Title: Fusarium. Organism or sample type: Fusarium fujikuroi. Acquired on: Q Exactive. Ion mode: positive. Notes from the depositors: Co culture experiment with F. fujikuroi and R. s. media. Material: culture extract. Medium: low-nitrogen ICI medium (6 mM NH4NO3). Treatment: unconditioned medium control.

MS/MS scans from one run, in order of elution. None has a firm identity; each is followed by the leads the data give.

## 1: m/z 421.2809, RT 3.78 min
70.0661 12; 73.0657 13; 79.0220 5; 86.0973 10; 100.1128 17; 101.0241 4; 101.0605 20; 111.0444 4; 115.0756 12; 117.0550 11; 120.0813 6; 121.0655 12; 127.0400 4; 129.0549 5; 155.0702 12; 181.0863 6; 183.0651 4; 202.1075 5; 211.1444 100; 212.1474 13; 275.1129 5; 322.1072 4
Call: Ion formula probably C22H37N4O4+. This scan alone may not settle the call. Confidence 0.83.
Fragment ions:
70.0661 = C4H8N+
73.0657 = C4H9O+
86.0973 = C5H12N+
100.1128 = C6H14N+
101.0241 = C4H5O3+
101.0605 = C5H9O2+
111.0444 = C6H7O2+
115.0756 = C6H11O2+
117.0550 = C5H9O3+
120.0813 = C8H10N+
121.0655 = C8H9O+
127.0400 = C6H7O3+
129.0549 = C6H9O3+
155.0702 = C8H11O3+
181.0863 = C10H13O3+
202.1075 = C9H16NO4+
211.1444 = C11H19N2O2+

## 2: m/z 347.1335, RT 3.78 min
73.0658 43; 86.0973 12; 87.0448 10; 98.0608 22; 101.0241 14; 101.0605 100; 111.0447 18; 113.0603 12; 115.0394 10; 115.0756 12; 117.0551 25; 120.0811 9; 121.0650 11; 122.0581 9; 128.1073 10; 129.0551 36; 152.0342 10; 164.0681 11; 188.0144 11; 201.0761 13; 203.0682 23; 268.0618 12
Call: Mass differences fit C6H10O4 to 201.0761. Low-mass fragments fit 120.0811 C8H10N+, 117.0551 C5H9O3+, 115.0394 C5H7O3+, 113.0603 C6H9O2+, 111.0447 C6H7O2+, 101.0605 C5H9O2+, 101.0241 C4H5O3+, 98.0608 C5H8NO+, 87.0448 C4H7O2+, 86.0973 C5H12N+, 73.0658 C4H9O+. Candidate ion formulas, none certain: C16H19N4O5+ (score 0.13, explains 100%). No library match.

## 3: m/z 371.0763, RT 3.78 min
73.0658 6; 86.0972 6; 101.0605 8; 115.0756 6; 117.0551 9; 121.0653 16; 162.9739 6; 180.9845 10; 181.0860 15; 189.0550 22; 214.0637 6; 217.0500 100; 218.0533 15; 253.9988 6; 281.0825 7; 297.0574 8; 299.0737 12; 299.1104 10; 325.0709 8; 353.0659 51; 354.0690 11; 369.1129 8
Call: Mass differences fit H2O to 353.0659. Low-mass fragments fit 117.0551 C5H9O3+, 101.0605 C5H9O2+, 86.0972 C5H12N+, 73.0658 C4H9O+. No confident formula. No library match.

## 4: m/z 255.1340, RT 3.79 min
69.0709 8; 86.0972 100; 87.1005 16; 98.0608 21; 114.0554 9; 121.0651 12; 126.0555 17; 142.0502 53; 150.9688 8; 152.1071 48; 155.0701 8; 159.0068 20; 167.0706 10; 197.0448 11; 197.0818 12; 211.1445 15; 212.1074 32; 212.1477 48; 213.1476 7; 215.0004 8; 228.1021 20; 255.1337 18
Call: Ion formula probably C12H19N2O4+. Confidence 0.60.
Fragment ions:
69.0709 = C5H9+
86.0972 = C5H12N+
98.0608 = C5H8NO+
114.0554 = C5H8NO2+
121.0651 = C8H9O+
126.0555 = C6H8NO2+
142.0502 = C6H8NO3+
152.1071 = C9H14NO+
155.0701 = C8H11O3+
167.0706 = C9H11O3+
197.0818 = C10H13O4+
211.1445 = C11H19N2O2+
255.1337 = C12H19N2O4+ precursor

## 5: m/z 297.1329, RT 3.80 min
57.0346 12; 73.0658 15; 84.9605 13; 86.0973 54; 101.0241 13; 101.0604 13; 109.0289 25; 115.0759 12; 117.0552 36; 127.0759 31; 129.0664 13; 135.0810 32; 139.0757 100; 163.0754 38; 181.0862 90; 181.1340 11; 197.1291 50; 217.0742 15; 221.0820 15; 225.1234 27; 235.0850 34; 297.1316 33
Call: Mass differences fit C6H10O5 to 135.0810. Low-mass fragments fit 117.0552 C5H9O3+, 101.0604 C5H9O2+, 101.0241 C4H5O3+, 86.0973 C5H12N+, 73.0658 C4H9O+, 57.0346 C3H5O+. No confident formula. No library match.

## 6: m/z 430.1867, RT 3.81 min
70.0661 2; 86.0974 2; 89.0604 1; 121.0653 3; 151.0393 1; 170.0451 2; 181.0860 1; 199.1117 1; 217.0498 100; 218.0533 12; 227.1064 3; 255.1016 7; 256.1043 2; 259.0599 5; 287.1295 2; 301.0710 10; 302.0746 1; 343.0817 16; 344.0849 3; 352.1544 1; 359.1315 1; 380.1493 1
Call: Ion formula probably C23H28NO7+. This scan alone may not settle the call. Confidence 0.75.
Fragment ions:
217.0498 = C12H9O4+
255.1016 = C16H15O3+
259.0599 = C14H11O5+
301.0710 = C16H13O6+
343.0817 = C18H15O7+

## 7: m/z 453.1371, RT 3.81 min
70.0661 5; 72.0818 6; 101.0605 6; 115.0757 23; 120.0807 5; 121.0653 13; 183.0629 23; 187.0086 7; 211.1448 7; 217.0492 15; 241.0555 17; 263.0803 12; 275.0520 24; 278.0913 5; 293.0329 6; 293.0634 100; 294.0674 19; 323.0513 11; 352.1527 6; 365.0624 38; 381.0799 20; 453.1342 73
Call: Low-mass fragments fit 120.0807 C8H10N+, 101.0605 C5H9O2+, 72.0818 C4H10N+, 70.0661 C4H8N+. No confident formula. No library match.

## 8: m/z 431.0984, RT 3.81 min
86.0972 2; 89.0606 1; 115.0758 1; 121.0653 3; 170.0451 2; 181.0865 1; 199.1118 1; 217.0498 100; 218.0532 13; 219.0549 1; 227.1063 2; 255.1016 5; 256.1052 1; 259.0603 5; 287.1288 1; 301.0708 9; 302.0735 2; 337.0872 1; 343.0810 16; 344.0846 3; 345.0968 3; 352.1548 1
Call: Candidate ion formulas, none certain: C22H15N4O6+ (score 0.09, explains 93%). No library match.

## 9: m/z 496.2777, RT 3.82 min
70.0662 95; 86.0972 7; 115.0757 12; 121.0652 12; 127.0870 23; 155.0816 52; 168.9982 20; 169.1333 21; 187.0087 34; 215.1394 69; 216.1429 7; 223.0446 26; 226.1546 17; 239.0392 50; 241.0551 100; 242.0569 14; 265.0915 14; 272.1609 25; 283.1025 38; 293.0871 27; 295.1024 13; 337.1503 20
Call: Low-mass fragments fit 86.0972 C5H12N+, 70.0662 C4H8N+. No confident formula. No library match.

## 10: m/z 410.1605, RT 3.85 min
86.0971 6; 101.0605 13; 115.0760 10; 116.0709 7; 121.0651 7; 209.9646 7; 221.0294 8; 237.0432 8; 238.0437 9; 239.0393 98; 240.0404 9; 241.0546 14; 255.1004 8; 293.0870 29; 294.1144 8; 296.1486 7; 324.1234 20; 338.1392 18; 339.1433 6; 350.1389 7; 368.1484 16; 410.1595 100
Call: Low-mass fragments fit 116.0709 C5H10NO2+, 115.0760 C6H11O2+, 101.0605 C5H9O2+, 86.0971 C5H12N+. No confident formula. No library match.

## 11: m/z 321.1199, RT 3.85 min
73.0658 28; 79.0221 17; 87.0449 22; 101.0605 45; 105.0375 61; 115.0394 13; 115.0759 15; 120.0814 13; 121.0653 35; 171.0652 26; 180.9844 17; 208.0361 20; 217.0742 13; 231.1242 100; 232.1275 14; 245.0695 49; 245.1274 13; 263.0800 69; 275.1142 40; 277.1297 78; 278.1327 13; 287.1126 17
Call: Low-mass fragments fit 120.0814 C8H10N+, 115.0759 C6H11O2+, 115.0394 C5H7O3+, 101.0605 C5H9O2+, 87.0449 C4H7O2+, 73.0658 C4H9O+. Candidate ion formulas, none certain: C14H17N4O5+ (score 0.24, explains 72%). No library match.

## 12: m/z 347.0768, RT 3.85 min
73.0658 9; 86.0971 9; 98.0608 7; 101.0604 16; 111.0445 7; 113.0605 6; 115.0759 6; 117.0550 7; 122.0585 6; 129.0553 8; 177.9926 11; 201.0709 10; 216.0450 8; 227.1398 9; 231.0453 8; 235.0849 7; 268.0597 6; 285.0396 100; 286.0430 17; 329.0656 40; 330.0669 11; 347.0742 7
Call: Ion formula probably C17H15O8+. Confidence 0.65.
Fragment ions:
101.0604 = C5H9O2+
111.0445 = C6H7O2+
113.0605 = C6H9O2+
117.0550 = C5H9O3+
129.0553 = C6H9O3+
201.0709 = C16H9+
285.0396 = C15H9O6+
329.0656 = C17H13O7+
347.0742 = C17H15O8+ precursor

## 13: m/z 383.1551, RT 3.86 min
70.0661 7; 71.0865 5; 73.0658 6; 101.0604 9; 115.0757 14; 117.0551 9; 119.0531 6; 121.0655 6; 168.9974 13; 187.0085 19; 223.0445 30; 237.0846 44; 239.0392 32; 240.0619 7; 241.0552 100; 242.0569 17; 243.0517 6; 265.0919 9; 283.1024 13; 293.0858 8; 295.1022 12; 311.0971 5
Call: Low-mass fragments fit 121.0655 C8H9O+, 117.0551 C5H9O3+, 101.0604 C5H9O2+, 73.0658 C4H9O+, 71.0865 C5H11+, 70.0661 C4H8N+. No confident formula. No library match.

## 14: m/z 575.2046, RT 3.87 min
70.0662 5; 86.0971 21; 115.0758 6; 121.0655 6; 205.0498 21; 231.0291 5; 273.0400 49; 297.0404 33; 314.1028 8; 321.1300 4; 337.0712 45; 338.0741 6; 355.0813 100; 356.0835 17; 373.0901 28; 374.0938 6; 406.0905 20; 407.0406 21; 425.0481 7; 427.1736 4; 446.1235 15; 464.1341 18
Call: Low-mass fragments fit 121.0655 C8H9O+, 86.0971 C5H12N+, 70.0662 C4H8N+. No confident formula. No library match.

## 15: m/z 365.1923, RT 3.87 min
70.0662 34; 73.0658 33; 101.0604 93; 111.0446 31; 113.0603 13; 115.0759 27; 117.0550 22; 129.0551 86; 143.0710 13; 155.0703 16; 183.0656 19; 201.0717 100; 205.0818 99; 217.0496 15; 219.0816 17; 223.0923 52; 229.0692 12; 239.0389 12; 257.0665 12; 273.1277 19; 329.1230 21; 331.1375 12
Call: Low-mass fragments fit 143.0710 C7H11O3+, 117.0550 C5H9O3+, 115.0759 C6H11O2+, 113.0603 C6H9O2+, 111.0446 C6H7O2+, 101.0604 C5H9O2+, 73.0658 C4H9O+, 70.0662 C4H8N+. No confident formula. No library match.

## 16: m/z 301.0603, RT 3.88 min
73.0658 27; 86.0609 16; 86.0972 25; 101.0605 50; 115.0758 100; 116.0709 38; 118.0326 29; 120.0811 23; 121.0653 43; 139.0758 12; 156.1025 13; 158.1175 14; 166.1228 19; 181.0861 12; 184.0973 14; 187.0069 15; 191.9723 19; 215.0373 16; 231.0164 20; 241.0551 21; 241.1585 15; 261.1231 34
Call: Low-mass fragments fit 120.0811 C8H10N+, 116.0709 C5H10NO2+, 101.0605 C5H9O2+, 86.0972 C5H12N+, 86.0609 C4H8NO+, 73.0658 C4H9O+. Candidate ion formulas, none certain: C10H13N4O5S+ (score 0.18, explains 66%). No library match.

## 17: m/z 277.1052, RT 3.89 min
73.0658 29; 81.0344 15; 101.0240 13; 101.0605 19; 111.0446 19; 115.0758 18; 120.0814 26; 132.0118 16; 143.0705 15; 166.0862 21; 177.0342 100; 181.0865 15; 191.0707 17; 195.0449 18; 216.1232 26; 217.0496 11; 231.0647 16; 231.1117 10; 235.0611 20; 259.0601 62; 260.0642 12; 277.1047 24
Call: Mass differences fit C2H6O to 231.0647. Low-mass fragments fit 120.0814 C8H10N+, 111.0446 C6H7O2+, 101.0605 C5H9O2+, 101.0240 C4H5O3+, 81.0344 C5H5O+, 73.0658 C4H9O+. No confident formula. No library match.

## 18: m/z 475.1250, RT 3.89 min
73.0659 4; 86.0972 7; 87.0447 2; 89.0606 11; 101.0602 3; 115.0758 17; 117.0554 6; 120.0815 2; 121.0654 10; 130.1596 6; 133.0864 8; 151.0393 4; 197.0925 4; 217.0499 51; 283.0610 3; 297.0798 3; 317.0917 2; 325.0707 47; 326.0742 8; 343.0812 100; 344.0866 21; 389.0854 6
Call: Low-mass fragments fit 130.1596 C8H20N+, 121.0654 C8H9O+, 117.0554 C5H9O3+, 89.0606 C4H9O2+, 86.0972 C5H12N+. No confident formula. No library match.

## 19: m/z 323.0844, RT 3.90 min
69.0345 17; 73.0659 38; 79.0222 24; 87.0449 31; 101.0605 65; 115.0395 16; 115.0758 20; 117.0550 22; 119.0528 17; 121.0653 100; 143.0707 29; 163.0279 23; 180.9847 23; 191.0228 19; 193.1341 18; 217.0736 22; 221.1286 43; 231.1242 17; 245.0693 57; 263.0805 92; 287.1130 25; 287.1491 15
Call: Low-mass fragments fit 117.0550 C5H9O3+, 115.0395 C5H7O3+, 101.0605 C5H9O2+, 87.0449 C4H7O2+, 73.0659 C4H9O+, 69.0345 C4H5O+. No confident formula. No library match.

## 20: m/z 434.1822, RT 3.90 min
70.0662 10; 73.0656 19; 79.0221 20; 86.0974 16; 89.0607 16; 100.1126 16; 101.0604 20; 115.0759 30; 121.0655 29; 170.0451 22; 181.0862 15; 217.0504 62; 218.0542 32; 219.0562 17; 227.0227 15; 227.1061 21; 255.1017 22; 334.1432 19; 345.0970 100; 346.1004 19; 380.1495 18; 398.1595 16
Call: Low-mass fragments fit 121.0655 C8H9O+, 101.0604 C5H9O2+, 100.1126 C6H14N+, 89.0607 C4H9O2+, 86.0974 C5H12N+, 73.0656 C4H9O+, 70.0662 C4H8N+. No confident formula. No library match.

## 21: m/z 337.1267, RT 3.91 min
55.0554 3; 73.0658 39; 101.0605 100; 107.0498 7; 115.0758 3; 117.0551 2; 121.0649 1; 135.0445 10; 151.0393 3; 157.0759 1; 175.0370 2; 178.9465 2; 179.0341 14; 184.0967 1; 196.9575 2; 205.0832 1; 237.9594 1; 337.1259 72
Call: Low-mass fragments fit 107.0498 C7H7O+, 101.0605 C5H9O2+, 73.0658 C4H9O+. Candidate ion formulas, none certain: C15H22NaO7+ (score 0.10, explains 86%). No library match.

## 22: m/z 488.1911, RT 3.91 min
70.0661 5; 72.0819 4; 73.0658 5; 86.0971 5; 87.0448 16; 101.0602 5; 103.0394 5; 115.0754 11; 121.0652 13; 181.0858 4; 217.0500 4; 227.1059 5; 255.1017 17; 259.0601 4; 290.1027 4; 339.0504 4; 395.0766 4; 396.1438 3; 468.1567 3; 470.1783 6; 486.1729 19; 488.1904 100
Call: Low-mass fragments fit 103.0394 C4H7O3+, 101.0602 C5H9O2+, 87.0448 C4H7O2+, 86.0971 C5H12N+, 73.0658 C4H9O+, 72.0819 C4H10N+, 70.0661 C4H8N+. Candidate ion formulas, none certain: C18H35NO12P+ (score 0.35, explains 88%). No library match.
